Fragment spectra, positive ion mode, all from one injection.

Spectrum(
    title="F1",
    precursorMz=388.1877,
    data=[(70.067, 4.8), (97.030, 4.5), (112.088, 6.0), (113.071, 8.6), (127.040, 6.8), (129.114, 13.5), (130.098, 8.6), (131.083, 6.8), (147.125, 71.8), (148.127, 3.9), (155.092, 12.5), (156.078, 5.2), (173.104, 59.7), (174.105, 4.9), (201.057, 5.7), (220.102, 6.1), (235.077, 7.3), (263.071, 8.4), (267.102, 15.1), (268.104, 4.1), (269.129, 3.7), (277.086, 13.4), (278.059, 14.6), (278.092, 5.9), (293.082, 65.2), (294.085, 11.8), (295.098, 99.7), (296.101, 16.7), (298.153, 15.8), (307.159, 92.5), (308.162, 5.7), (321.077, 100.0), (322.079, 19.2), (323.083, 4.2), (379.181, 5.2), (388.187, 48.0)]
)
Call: By mass alone: 173.104 C6H13N4O2+, 156.078 C6H10N3O2+, 147.125 C5H15N4O+, 130.098 C5H12N3O+, 129.114 C5H13N4+, 127.040 C6H7O3+, 113.071 C5H9N2O+. Retention 2.8 min.

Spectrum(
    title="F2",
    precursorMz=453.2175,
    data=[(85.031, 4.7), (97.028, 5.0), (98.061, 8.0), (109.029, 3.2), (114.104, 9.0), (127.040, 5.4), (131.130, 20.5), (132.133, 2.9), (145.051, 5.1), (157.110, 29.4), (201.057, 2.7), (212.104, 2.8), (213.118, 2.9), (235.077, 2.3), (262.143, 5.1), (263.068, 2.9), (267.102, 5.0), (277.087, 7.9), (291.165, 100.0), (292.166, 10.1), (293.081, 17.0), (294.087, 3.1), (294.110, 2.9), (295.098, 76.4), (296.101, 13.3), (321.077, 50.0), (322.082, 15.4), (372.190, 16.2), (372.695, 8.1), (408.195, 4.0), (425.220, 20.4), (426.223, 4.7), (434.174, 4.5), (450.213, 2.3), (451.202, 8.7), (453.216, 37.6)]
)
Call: Mass differences fit C6H10O5 to 291.165. By mass alone: 131.130 C5H15N4+, 127.040 C6H7O3+, 98.061 C5H8NO+. Retention 3.0 min.

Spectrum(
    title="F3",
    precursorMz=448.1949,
    data=[(86.098, 4.8, "C5H12N+"), (130.066, 2.9), (132.046, 2.7), (151.063, 2.2), (168.094, 2.2), (173.127, 2.9), (187.143, 3.5), (202.066, 2.6), (202.094, 2.3), (215.109, 3.3), (216.116, 4.5), (217.118, 2.1), (230.092, 6.7), (247.138, 2.4), (259.120, 100.0), (260.124, 16.0), (277.113, 2.1), (277.140, 2.1), (278.128, 2.1), (284.115, 16.5), (285.116, 2.6), (301.142, 11.1), (302.127, 48.4, "C14H16N5O3+ loss of C5H10N2O3"), (303.125, 9.9), (318.169, 2.3), (319.151, 3.6), (362.180, 2.4), (406.173, 31.9, "C18H24N5O6+ loss of CH2N2"), (407.174, 6.0), (448.194, 62.7, "precursor")]
)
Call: [M+H]+ of C19H25N7O6; best candidate, uncertain: NC1=NC2NCC(CNc3ccc(C(=O)NC(CCC(=O)O)C(=O)O)cc3)NC2C(=O)N1. Class: Carboxylic acids and derivatives. Retention 2.0 min.
Candidates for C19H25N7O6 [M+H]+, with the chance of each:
NC1=NC2NCC(CNc3ccc(C(=O)NC(CCC(=O)O)C(=O)O)cc3)NC2C(=O)N1: 59%
other: 41%

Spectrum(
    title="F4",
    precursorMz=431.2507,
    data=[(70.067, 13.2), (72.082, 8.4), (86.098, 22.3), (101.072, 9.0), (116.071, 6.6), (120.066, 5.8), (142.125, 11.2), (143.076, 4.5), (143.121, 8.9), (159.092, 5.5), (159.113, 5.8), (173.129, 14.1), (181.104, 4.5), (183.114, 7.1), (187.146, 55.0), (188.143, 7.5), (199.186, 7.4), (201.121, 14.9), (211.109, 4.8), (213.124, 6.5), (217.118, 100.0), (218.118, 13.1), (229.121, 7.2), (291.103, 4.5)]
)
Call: By mass alone: 159.092 C10H11N2+, 120.066 C4H10NO3+, 116.071 C5H10NO2+, 101.072 C4H9N2O+, 72.082 C4H10N+. Retention 1.9 min.

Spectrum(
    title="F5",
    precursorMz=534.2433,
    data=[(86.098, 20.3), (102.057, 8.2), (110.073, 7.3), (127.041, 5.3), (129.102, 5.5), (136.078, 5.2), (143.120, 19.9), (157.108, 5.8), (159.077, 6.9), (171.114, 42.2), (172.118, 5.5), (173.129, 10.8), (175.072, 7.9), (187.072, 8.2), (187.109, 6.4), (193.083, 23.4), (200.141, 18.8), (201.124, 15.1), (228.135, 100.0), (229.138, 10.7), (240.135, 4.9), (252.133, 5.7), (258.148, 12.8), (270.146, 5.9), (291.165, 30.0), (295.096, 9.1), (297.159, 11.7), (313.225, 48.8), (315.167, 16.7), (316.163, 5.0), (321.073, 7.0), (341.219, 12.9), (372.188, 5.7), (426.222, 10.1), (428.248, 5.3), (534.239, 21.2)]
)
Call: By mass alone: 159.077 C6H11N2O3+, 143.120 C7H15N2O+, 102.057 C4H8NO2+, 86.098 C5H12N+. Retention 3.0 min.

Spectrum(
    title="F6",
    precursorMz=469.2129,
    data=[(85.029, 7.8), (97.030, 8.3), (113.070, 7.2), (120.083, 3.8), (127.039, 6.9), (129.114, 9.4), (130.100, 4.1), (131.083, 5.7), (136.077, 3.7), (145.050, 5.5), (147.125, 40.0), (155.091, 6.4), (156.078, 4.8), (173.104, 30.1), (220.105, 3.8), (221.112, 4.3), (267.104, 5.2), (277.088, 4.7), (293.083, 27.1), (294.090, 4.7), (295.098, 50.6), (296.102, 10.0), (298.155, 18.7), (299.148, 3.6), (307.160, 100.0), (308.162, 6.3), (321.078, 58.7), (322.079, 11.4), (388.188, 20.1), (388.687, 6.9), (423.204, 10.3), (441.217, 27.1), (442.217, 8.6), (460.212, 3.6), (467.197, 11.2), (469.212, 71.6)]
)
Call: Mass differences fit C6H10O5 to 307.160. By mass alone: 147.125 C5H15N4O+, 97.030 C5H5O2+, 85.029 C4H5O2+. Retention 2.9 min.

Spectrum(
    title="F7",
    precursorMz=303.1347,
    data=[(86.098, 1.8), (119.048, 1.8), (147.045, 10.8, "C9H7O2+ loss of C7H12N2O2"), (157.135, 3.5), (182.084, 4.5), (195.045, 2.1), (195.092, 100.0, "C13H11N2+ loss of C3H8O4"), (196.096, 14.4), (197.101, 2.1), (206.083, 3.3), (207.092, 9.4, "C14H11N2+ loss of C2H8O4"), (208.098, 4.2, "C11H14NO3+ loss of C5H5NO"), (209.105, 1.5), (224.095, 2.4), (225.104, 5.0, "C14H13N2O+ loss of C2H6O3"), (237.103, 2.0), (239.117, 1.7), (267.115, 3.8), (285.124, 37.3, "C16H17N2O3+ loss of H2O"), (286.125, 3.7), (303.133, 3.7, "precursor")]
)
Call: [M+H]+ of C16H18N2O4; best candidate, uncertain: Aspergillspin B, OCC(O)C(O)CC(O)c1nccc2c1[nH]c1ccccc12. Class: Harmala alkaloids. Retention 2.4 min.
Candidates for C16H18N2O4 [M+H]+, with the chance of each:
Aspergillspin B, OCC(O)C(O)CC(O)c1nccc2c1[nH]c1ccccc12: 62%
other: 38%

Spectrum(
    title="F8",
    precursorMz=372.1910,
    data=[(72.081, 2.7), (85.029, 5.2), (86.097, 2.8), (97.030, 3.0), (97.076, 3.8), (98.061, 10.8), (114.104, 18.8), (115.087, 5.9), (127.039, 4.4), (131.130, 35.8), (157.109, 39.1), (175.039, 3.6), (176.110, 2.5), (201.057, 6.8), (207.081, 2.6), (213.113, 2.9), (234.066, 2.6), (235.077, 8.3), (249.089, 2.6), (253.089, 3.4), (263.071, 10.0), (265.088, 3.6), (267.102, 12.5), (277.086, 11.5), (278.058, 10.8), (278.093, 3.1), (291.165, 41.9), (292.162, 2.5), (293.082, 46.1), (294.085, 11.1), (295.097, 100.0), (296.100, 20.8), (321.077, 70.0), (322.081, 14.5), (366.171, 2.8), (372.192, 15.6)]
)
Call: By mass alone: 157.109 C6H13N4O+, 131.130 C5H15N4+, 115.087 C5H11N2O+, 98.061 C5H8NO+, 85.029 C4H5O2+. Retention 3.0 min.

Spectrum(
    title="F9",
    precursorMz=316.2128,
    data=[(81.071, 5.7, "C6H9+"), (86.097, 5.5, "C5H12N+"), (95.083, 5.8), (102.092, 100.0, "C5H12NO+"), (103.097, 5.5), (105.035, 27.9), (115.040, 19.2, "C5H7O3+"), (123.117, 45.9, "C9H15+ loss of C7H15NO5"), (128.109, 12.4), (149.060, 67.6, "C9H9O2+ loss of C7H21NO3"), (150.064, 10.6), (154.100, 5.1), (159.110, 12.4), (197.128, 5.1), (316.210, 32.4)]
)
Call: Likely formula C16H29NO5 ([M+H]+, ion C16H30NO5+). Class: Fatty Acyls. Retention 2.6 min.
Candidates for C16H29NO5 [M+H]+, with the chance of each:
COC(=O)CCC(=O)OCCN1C(C)(C)CC(O)CC1(C)C: 21%
COC(=O)CCC(=O)OC1CC(C)(C)N(CCO)C(C)(C)C1 (in silico): 6%
other: 73%

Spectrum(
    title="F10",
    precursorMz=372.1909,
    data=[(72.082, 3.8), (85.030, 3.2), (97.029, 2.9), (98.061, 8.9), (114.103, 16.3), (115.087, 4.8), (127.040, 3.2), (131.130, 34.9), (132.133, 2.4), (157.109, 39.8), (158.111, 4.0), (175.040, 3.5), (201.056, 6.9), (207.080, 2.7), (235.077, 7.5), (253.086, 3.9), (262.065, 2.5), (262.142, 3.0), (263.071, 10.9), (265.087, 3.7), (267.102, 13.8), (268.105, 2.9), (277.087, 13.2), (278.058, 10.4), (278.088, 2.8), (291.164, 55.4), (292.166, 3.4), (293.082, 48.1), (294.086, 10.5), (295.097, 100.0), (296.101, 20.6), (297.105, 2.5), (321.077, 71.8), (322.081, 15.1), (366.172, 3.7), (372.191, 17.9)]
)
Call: By mass alone: 131.130 C5H15N4+, 98.061 C5H8NO+. Retention 2.9 min.

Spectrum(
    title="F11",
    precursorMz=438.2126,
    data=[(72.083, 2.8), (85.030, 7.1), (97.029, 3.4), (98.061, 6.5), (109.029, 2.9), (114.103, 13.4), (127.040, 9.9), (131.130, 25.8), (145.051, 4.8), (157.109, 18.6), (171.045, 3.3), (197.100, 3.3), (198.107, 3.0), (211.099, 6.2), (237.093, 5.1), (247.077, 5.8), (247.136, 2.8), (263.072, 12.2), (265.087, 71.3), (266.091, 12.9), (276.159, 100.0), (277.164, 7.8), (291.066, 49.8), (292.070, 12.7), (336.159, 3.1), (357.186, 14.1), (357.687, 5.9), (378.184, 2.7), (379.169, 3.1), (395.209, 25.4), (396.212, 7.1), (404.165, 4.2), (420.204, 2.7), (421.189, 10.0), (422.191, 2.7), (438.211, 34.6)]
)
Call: Mass differences fit HNCO to 395.209, C6H10O5 to 276.159. By mass alone: 157.109 C6H13N4O+, 131.130 C5H15N4+, 127.040 C6H7O3+, 85.030 C4H5O2+. Retention 3.0 min.

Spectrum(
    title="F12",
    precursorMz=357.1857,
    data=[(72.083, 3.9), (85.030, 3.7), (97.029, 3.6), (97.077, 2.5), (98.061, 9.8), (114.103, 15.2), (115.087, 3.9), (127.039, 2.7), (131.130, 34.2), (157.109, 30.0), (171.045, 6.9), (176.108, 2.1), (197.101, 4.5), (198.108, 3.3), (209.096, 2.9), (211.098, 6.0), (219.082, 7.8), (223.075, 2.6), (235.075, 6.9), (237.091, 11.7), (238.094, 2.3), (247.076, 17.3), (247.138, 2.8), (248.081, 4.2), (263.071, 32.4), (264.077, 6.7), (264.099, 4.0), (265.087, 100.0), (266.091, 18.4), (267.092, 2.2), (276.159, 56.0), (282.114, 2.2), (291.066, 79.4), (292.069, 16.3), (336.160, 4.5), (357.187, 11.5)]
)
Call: By mass alone: 157.109 C6H13N4O+, 131.130 C5H15N4+, 114.103 C5H12N3+, 98.061 C5H8NO+. Retention 3.0 min.

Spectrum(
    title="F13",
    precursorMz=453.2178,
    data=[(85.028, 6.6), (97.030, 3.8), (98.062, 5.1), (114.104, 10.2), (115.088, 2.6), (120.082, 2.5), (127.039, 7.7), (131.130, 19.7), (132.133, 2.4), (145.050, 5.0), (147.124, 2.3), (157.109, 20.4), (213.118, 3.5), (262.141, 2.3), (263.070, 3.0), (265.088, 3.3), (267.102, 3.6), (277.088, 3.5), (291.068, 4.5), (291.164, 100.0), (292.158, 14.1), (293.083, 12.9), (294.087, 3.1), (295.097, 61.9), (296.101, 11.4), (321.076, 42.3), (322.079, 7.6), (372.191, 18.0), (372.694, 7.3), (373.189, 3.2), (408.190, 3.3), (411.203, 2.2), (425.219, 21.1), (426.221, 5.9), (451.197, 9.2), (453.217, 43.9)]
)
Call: Mass differences fit C6H10O5 to 291.164. By mass alone: 157.109 C6H13N4O+, 131.130 C5H15N4+, 85.028 C4H5O2+. Retention 3.0 min.

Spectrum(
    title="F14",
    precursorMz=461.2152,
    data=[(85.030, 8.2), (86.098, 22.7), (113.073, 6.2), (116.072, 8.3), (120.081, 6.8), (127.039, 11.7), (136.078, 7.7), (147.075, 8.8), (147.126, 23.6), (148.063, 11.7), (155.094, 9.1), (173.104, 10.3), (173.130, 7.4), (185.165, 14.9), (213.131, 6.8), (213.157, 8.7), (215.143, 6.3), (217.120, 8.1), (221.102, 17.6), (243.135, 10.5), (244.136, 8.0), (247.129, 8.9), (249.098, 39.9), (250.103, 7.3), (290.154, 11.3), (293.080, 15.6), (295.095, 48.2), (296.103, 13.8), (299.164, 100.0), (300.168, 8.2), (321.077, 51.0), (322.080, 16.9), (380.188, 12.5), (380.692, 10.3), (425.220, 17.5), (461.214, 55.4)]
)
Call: Mass differences fit C6H10O5 to 299.164. Ranked ion formulas (unconfirmed): C21H29N6O6+, score 0.56. The first would be C21H28N6O6 as [M+H]+. Under C21H29N6O6+: fragment formulas: 295.095 C13H15N2O6+, 293.080 C13H13N2O6+, 244.136 C15H18NO2+, 217.120 C9H17N2O4+, 185.165 C10H21N2O+, 173.130 C8H17N2O2+, 173.104 C6H13N4O2+, 155.094 C6H11N4O+, 148.063 C6H6N5+, 147.126 C5H15N4O+, 127.039 C6H7O3+, 120.081 C8H10N+, 86.098 C5H12N+. Retention 2.8 min.

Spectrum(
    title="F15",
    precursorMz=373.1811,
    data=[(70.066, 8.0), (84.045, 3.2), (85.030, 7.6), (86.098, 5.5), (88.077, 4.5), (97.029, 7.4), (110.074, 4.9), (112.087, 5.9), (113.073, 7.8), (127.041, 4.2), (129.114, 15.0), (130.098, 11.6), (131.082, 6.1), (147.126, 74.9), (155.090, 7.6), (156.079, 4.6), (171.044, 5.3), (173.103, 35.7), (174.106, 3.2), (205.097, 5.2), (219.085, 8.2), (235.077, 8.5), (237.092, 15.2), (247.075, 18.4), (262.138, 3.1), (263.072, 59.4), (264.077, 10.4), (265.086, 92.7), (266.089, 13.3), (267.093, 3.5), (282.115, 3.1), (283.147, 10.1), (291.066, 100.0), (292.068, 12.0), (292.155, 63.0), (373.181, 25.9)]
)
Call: By mass alone: 147.126 C5H15N4O+, 131.082 C5H11N2O2+, 129.114 C5H13N4+, 112.087 C5H10N3+, 97.029 C5H5O2+, 85.030 C4H5O2+, 70.066 C4H8N+. Retention 2.9 min.

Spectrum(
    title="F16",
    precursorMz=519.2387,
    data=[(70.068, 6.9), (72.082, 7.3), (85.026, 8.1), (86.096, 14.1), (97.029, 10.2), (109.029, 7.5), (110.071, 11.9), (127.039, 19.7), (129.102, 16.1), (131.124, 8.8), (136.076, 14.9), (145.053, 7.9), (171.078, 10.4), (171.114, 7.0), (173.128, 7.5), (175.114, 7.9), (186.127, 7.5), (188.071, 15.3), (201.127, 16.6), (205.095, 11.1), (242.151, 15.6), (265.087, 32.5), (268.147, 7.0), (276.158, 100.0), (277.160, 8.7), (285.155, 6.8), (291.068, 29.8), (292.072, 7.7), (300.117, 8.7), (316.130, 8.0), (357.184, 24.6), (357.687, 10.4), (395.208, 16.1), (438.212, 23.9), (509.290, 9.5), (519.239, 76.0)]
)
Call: Ranked ion formulas (unconfirmed): C27H36KN4O4+, score 0.69. The first would be C27H36N4O4 as [M+K]+. Under C27H36KN4O4+: peaks explained: 316.130 C16H18N3O4+, 300.117 C19H19KN+, 242.151 C11H20N3O3+, 205.095 C6H13N4O4+, 188.071 C11H10NO2+, 171.114 C8H15N2O2+, 171.078 C7H11N2O3+, 145.053 C7H5N4+, 129.102 C6H13N2O+, 110.071 C5H8N3+, 109.029 C6H5O2+, 97.029 C5H5O2+, 86.096 C5H12N+, 72.082 C4H10N+. Retention 3.0 min.

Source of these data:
Source given for the study: food metagenome
MS platform: maXis
Study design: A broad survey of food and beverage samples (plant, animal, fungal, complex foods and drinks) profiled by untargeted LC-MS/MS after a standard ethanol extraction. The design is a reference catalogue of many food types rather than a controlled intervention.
Method: C18 reverse phase UHPLC, ESI positive, Bruker maXis impact HD
Material: beverage
Food category: beverage_alcoholic
Extract: ethanol-water (9:1)
Setting: liquid
Study: GFOP - Food - Beverage - Data set 1
Keywords: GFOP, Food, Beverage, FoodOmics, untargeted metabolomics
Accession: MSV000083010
